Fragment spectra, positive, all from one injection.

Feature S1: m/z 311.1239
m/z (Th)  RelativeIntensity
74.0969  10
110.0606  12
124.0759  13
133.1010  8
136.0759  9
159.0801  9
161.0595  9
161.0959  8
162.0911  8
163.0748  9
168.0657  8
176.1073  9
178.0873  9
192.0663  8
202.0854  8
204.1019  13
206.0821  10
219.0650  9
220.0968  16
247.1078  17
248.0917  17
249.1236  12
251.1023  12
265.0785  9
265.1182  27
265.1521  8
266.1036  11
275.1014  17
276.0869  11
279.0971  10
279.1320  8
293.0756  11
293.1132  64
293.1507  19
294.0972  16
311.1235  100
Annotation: Fragment formulas: 293.1132 C14H17N2O5+, 265.1182 C13H17N2O4+, 248.0917 C13H14NO4+, 247.1078 C13H15N2O3+. C14H19N2O6+; most likely C14H18N2O6 as [M+H]+. No structure assigned. Observed at 86 s.

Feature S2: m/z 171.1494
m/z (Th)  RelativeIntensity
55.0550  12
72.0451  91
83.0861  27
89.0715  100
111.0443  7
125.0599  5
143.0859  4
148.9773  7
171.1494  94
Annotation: Fragments: 89.0715 C3H9N2O+, 83.0861 C6H11+, 72.0451 C3H6NO+. C9H19N2O+; most likely C9H18N2O as [M+H]+. No structure assigned. Observed at 86 s.
Ranked candidates for C9H18N2O [M+H]+: 3-Cyclohexyl-1,1-dimethylurea, CN(C)C(=O)NC1CCCCC1: 0.14; not listed: 0.86

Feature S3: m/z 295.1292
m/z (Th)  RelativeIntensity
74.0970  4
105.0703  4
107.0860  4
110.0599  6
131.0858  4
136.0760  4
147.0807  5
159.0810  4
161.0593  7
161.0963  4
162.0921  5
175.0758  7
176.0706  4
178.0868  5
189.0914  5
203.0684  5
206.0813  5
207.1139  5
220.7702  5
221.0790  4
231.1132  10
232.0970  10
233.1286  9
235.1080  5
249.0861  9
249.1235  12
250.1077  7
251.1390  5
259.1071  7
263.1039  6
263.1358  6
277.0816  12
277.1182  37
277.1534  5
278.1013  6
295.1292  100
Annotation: The ion is C14H19N2O5+. Observed at 87 s.

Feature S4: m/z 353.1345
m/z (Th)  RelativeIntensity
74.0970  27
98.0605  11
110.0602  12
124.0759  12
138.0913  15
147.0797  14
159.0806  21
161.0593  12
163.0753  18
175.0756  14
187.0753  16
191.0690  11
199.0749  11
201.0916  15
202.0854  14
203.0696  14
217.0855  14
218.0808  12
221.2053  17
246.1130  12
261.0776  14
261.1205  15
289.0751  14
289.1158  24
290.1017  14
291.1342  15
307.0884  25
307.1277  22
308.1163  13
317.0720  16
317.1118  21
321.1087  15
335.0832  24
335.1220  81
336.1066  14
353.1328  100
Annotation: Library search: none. Formula: undetermined. Neutral losses: CH4O to 321.1087. By mass alone: 159.0806 C11H11O+, 138.0913 C8H12NO+, 124.0759 C7H10NO+, 110.0602 C6H8NO+, 98.0605 C5H8NO+, 74.0970 C4H12N+. Observed at 90 s.

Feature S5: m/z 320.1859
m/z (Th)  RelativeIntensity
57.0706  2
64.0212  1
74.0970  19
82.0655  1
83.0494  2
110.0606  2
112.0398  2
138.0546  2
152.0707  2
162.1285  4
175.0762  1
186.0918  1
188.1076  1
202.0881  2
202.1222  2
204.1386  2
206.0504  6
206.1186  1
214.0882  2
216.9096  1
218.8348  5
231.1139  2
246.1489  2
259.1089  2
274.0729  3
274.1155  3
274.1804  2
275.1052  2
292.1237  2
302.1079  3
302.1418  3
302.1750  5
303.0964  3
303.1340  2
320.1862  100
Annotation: The ion is C18H26NO4+. Observed at 90 s.

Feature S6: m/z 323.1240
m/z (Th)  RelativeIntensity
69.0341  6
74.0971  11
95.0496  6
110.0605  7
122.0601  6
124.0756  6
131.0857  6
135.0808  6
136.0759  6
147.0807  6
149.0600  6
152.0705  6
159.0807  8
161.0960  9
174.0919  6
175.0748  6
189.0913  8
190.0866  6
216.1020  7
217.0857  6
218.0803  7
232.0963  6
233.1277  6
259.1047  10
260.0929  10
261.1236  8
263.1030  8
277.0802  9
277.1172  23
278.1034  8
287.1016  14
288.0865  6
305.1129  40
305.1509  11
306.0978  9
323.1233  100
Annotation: The ion is C15H19N2O6+. Observed at 90 s.

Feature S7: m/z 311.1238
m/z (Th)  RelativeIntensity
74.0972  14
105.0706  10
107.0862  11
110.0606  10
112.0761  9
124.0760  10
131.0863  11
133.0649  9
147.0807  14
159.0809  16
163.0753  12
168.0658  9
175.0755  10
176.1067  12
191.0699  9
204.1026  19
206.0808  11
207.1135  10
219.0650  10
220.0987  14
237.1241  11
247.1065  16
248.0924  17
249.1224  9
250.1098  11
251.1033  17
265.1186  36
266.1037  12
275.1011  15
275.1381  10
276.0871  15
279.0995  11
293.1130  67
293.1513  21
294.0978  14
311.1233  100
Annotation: C14H19N2O6+; most likely C14H18N2O6 as [M+H]+. No structure assigned. Observed at 91 s.
Ranked candidates for C14H18N2O6 [M+H]+: O=C(O)CCCCN=CC=C1C=C(C(=O)O)NC(C(=O)O)C1: 0.04; NC(CC(=O)O)C(=O)C1(CC(NC=O)C(=O)O)C=CC=CC1: 0.04; Valine-betaxanthin, CC(C)C(N=CC=C1C=C(C(=O)O)NC(C(=O)O)C1)C(=O)O: 0.04; not listed: 0.88

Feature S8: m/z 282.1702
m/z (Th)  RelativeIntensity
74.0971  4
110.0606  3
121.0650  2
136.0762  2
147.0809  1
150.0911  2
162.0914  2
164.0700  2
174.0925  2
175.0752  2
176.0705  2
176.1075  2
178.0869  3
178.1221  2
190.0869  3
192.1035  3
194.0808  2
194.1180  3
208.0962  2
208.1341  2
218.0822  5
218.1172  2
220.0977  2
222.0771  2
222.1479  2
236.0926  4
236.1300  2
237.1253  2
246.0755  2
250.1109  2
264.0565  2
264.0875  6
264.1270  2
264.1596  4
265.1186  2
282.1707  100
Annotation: The ion is C15H24NO4+. Observed at 91 s.

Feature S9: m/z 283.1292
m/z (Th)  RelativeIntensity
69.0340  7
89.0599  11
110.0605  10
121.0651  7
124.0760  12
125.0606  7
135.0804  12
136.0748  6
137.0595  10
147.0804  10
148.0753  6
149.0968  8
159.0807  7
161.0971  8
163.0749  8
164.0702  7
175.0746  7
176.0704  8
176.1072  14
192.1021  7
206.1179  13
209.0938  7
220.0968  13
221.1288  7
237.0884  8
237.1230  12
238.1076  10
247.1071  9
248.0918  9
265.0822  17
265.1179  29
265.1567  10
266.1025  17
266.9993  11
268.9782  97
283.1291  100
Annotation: Tentative composition C13H19N2O5+. Observed at 91 s.

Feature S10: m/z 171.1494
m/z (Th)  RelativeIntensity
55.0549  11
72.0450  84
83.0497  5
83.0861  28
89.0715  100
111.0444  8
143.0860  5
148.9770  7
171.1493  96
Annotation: C9H19N2O+; most likely C9H18N2O as [M+H]+. No structure assigned. Observed at 92 s.
Ranked candidates for C9H18N2O [M+H]+: 3-Cyclohexyl-1,1-dimethylurea, CN(C)C(=O)NC1CCCCC1: 0.14; not listed: 0.86

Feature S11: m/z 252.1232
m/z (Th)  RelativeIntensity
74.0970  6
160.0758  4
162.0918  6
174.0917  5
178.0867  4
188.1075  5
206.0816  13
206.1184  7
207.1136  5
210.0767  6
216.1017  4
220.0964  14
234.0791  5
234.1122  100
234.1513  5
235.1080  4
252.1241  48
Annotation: Assigned ions: 206.1184 C12H16NO2+, 206.0816 C11H12NO3+. C13H18NO4+; most likely C13H17NO4 as [M+H]+. No structure assigned. Observed at 94 s.

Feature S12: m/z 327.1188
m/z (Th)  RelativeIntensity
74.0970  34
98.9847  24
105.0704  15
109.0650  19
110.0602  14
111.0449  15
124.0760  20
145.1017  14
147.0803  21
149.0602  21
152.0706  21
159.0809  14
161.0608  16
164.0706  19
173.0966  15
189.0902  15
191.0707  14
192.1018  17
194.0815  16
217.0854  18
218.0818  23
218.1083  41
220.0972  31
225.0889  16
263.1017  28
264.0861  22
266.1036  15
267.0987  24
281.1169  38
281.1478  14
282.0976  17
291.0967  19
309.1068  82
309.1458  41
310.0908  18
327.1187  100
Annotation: C14H19N2O7+; most likely C14H18N2O7 as [M+H]+. No structure assigned. This scan alone may not settle the call. Observed at 95 s.
Ranked candidates for C14H18N2O7 [M+H]+: Humilixanthin, O=C(O)C1=CC(=CC=NC(CCCO)C(=O)O)CC(C(=O)O)N1: 0.12; not listed: 0.88

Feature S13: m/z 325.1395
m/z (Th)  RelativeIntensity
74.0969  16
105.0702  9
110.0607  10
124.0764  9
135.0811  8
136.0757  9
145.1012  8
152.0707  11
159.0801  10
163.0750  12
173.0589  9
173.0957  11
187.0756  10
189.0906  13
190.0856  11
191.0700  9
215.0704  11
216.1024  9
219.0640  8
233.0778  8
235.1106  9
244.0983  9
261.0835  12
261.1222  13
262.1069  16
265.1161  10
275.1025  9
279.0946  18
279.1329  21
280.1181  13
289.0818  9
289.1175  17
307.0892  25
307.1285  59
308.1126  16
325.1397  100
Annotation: Main product ions: 280.1181 C14H18NO5+, 215.0704 C13H11O3+, 163.0750 C10H11O2+, 74.0969 C4H12N+. Tentative composition C15H21N2O6+. Observed at 96 s.

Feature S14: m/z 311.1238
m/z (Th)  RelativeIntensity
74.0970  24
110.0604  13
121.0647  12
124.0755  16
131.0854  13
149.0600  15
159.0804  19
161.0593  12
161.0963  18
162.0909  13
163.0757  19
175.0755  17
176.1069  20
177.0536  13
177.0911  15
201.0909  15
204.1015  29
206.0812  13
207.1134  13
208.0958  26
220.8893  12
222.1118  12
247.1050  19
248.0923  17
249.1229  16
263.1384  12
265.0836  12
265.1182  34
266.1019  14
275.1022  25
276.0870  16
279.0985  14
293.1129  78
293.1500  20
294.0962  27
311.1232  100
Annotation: Assigned ions: 265.1182 C13H17N2O4+, 176.1069 C11H14NO+, 163.0757 C10H11O2+, 161.0963 C11H13O+, 159.0804 C11H11O+, 74.0970 C4H12N+. C14H19N2O6+; most likely C14H18N2O6 as [M+H]+. No structure assigned. Observed at 97 s.
Ranked candidates for C14H18N2O6 [M+H]+: NC(=O)CCC(NC(Cc1ccc(O)cc1)C(=O)O)C(=O)O: 0.20; Valine-betaxanthin, CC(C)C(N=CC=C1C=C(C(=O)O)NC(C(=O)O)C1)C(=O)O: 0.07; not listed: 0.73

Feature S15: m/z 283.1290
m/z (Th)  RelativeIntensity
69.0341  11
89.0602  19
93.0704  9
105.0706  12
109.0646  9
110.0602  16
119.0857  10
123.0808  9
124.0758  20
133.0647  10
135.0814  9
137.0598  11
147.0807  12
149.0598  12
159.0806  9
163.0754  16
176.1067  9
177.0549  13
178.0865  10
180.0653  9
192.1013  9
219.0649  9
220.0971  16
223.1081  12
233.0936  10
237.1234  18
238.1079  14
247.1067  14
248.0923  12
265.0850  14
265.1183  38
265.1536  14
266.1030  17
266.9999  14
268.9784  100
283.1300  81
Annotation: Tentative composition C13H19N2O5+. Observed at 98 s.

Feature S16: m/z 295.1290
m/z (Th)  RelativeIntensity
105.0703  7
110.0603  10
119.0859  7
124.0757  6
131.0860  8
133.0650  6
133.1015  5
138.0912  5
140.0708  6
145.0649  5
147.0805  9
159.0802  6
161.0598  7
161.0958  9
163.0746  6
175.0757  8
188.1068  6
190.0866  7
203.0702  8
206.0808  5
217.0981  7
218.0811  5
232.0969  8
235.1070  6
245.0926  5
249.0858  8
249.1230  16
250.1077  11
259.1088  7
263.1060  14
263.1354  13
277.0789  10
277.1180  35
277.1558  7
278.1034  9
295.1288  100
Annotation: C14H19N2O5+; most likely C14H18N2O5 as [M+H]+. No structure assigned. Observed at 98 s.
Ranked candidates for C14H18N2O5 [M+H]+: Aspartame, COC(=O)C(Cc1ccccc1)NC(=O)C(N)CC(=O)O: 0.06; NC(=O)CCC(NC(Cc1ccccc1)C(=O)O)C(=O)O: 0.04; not listed: 0.90

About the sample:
Source given for the study: environmental samples
MS platform: Q Exactive HF
Preparation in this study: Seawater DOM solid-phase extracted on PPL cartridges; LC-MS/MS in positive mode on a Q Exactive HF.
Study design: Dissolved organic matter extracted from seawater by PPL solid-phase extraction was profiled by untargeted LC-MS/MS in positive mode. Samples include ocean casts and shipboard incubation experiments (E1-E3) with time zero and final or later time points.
Material: seawater dissolved organic matter
Extract: PPL solid-phase extraction
Setting: incubation experiment E1
Method: LC-MS/MS positive mode, Q Exactive HF
Title: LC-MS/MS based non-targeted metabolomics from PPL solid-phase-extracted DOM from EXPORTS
